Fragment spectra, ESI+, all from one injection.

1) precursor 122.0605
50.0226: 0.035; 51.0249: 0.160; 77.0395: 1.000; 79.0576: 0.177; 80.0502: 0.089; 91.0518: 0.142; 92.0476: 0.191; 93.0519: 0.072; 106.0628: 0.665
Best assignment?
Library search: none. Formula: undetermined. Mass differences fit CH3NO to 77.0395. By mass alone: 80.0502 C5H6N+, 77.0395 C6H5+. Observed at 1952 s.

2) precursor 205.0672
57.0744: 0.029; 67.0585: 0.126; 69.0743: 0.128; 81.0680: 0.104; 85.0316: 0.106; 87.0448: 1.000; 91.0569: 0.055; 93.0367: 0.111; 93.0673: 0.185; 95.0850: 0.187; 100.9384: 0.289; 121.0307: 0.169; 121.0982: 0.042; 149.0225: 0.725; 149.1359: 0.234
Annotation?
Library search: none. Formula: undetermined. Observed at 1953 s.

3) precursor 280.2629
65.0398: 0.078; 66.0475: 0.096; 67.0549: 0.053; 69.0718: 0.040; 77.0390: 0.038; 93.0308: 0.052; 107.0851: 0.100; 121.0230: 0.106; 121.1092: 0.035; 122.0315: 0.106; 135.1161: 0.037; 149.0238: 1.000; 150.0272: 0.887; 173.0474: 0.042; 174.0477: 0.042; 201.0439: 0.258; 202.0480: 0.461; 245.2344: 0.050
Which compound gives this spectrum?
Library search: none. Formula: undetermined. By mass alone: 107.0851 C8H11+, 67.0549 C5H7+. Observed at 1955 s.

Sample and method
Source given for the study: vinegar
Instrument: Agilent 5977B,  TripleTOF5600
Material: commercial vinegar
Study: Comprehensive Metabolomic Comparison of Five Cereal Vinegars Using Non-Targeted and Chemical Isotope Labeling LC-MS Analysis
Tags: GC-MS, LC-MS
